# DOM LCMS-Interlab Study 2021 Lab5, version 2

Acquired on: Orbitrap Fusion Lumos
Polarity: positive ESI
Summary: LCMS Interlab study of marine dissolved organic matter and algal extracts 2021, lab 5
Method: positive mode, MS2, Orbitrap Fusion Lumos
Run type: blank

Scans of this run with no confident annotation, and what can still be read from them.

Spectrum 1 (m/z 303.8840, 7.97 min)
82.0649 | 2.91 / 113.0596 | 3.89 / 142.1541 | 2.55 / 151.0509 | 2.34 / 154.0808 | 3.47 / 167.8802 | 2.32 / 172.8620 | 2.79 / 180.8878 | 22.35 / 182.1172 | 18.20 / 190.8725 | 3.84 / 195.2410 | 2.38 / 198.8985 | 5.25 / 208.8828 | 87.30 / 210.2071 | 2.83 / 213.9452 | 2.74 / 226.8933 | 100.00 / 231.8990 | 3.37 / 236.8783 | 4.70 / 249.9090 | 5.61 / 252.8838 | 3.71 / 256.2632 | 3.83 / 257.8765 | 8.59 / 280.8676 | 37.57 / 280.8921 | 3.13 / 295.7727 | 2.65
Likely inorganic or metal-containing ion.

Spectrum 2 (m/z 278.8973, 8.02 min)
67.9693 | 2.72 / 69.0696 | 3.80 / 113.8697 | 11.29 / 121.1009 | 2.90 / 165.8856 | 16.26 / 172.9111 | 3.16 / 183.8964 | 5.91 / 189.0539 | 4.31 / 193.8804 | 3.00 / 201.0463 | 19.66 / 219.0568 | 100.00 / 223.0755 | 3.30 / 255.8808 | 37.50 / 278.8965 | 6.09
Likely inorganic or metal-containing ion. A better scan would help confirm this.

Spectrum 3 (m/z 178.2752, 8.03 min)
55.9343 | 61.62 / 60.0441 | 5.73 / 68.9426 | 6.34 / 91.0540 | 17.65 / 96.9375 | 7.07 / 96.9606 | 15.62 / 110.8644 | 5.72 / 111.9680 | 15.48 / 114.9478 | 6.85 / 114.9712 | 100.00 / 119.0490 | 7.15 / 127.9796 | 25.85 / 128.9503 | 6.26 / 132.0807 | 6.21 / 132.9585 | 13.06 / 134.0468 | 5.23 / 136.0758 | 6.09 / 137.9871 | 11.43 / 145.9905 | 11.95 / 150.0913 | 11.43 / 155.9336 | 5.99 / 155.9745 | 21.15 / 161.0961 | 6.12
No formula scored well. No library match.

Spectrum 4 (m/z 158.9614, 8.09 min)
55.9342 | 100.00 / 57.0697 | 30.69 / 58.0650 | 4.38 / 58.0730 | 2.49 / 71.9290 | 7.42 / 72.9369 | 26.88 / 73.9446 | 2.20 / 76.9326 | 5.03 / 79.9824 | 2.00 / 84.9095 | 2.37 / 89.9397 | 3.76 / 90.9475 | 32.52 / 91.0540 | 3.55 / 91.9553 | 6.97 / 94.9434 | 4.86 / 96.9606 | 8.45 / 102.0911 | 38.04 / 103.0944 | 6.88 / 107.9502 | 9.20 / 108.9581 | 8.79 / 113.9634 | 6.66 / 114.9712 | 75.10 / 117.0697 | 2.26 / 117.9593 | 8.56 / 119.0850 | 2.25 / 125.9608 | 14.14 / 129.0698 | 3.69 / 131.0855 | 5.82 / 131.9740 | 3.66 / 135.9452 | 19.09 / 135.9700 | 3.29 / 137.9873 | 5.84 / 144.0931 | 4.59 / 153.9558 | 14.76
Likely inorganic or metal-containing ion.

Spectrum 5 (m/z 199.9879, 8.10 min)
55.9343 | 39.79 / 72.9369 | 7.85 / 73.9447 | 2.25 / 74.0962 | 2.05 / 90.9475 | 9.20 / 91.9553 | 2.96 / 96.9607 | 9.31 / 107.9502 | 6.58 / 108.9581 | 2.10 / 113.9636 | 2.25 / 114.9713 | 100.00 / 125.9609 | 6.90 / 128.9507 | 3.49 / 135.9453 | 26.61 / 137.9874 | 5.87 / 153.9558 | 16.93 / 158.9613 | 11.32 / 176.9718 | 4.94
Likely inorganic or metal-containing ion.

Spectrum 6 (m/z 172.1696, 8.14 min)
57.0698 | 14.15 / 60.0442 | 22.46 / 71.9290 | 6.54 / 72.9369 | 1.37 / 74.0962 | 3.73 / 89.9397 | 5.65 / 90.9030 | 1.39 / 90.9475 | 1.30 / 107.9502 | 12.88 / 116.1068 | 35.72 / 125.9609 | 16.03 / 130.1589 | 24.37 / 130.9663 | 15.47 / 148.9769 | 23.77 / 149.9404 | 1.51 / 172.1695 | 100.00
Neutral losses: C2H2O to 130.1589, C4H8 to 116.1068. [M+H]+ of C10H21NO; best candidate, uncertain: N,N-Dibutylacetamide, CCCCN(CCCC)C(C)=O.
Chance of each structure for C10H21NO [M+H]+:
  N,N-Dibutylacetamide, CCCCN(CCCC)C(C)=O: 0.67
  not listed: 0.33

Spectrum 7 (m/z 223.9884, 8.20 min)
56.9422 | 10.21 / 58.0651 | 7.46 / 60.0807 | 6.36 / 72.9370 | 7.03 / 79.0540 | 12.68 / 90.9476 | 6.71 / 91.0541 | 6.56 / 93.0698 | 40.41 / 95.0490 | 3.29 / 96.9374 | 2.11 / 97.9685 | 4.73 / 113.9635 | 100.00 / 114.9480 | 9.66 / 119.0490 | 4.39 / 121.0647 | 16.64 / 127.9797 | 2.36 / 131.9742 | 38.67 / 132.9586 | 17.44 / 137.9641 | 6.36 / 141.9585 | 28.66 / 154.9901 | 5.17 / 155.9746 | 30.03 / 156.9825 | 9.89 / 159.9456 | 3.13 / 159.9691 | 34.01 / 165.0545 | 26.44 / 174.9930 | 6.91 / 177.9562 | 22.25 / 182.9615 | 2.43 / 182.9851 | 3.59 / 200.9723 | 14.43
Likely inorganic or metal-containing ion.

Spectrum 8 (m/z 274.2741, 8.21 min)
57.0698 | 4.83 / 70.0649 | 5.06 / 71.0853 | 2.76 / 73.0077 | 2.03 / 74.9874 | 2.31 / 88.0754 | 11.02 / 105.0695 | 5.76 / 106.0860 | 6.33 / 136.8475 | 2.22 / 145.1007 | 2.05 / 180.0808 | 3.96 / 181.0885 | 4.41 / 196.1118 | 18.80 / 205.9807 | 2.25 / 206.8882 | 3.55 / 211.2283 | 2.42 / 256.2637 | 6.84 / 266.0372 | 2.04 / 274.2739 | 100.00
Neutral losses: H2O to 256.2637. Composition C16H36NO2+; not identified further.

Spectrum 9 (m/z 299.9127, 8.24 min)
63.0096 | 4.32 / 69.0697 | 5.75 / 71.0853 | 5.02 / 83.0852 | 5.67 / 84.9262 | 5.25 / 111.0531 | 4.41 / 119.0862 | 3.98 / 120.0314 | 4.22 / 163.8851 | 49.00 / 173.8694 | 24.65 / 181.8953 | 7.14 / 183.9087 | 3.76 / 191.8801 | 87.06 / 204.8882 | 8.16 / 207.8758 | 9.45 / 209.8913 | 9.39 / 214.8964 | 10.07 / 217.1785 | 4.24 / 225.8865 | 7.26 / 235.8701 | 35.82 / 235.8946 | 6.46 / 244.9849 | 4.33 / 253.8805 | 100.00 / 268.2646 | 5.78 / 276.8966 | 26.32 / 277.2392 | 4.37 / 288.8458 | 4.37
Likely inorganic or metal-containing ion.

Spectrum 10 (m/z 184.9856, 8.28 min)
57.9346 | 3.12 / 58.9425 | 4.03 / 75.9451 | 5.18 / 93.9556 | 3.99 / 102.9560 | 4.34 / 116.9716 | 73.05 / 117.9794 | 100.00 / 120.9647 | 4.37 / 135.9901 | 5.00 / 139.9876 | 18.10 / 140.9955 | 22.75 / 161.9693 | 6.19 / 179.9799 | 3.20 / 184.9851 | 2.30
Likely inorganic or metal-containing ion.

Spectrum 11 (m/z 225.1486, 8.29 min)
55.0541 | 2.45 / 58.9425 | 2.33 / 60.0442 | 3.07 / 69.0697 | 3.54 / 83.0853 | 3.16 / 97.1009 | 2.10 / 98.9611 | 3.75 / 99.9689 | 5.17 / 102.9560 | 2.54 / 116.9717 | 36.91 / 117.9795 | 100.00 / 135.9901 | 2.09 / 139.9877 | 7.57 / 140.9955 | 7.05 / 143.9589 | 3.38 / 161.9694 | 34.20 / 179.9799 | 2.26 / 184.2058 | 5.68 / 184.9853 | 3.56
Composition C13H21O3+; not identified further. A better scan would help confirm this. Some main peaks are unassigned, so the spectrum may be mixed.

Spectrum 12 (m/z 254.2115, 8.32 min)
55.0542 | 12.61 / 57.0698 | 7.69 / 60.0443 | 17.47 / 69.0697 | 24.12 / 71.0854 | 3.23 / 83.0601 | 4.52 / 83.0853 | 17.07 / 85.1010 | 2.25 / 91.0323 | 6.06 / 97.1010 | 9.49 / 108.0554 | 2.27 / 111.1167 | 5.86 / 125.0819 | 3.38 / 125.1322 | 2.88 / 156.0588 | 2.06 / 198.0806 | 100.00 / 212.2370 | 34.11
Ion formula probably C15H28NO2+. A better scan would help confirm this.

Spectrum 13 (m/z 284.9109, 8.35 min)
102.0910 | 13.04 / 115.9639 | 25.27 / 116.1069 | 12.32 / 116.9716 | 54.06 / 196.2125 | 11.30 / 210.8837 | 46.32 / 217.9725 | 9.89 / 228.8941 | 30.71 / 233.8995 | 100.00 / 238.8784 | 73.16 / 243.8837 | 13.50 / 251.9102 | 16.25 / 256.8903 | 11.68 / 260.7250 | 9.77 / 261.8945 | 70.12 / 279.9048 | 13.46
Likely inorganic or metal-containing ion.

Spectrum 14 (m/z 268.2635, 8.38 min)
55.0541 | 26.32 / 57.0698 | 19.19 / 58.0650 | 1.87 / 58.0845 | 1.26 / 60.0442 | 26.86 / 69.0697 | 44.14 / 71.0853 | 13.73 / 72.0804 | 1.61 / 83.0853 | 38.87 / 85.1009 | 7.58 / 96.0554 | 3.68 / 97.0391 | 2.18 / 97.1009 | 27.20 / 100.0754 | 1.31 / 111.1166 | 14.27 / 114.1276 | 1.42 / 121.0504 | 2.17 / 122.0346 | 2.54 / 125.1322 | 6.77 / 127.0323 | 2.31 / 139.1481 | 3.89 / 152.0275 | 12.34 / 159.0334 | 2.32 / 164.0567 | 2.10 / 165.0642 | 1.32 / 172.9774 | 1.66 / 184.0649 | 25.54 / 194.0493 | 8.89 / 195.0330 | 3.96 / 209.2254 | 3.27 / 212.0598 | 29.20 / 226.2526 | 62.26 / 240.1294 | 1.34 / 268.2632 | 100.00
Neutral losses: C2H2O to 226.2526. C17H34NO+; most likely C17H33NO as [M+H]+. No structure assigned.
Chance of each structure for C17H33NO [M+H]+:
  N-[(E)-pentadec-2-enyl]acetamide, CCCCCCCCCCCCC=CCNC(C)=O: 0.26
  not listed: 0.74

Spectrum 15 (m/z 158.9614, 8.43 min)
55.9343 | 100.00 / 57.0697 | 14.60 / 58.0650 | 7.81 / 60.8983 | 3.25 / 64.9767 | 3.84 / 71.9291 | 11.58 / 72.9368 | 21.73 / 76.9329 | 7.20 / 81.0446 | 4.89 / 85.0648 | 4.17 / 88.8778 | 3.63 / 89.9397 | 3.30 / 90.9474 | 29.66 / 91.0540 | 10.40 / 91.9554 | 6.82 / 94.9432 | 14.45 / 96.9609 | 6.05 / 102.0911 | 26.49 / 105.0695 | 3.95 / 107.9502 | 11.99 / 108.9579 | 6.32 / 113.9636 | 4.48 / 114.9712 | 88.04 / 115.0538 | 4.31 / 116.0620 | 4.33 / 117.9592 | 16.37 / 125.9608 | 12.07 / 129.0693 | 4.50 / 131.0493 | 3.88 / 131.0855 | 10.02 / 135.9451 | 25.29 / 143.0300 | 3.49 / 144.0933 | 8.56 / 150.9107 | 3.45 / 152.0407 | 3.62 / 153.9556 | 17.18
Likely inorganic or metal-containing ion.

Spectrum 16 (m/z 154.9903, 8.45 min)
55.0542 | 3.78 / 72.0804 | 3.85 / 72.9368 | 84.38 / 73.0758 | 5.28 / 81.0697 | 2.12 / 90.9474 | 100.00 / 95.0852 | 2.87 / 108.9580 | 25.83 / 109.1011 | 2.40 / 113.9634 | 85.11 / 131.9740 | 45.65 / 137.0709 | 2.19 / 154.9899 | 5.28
Likely inorganic or metal-containing ion.
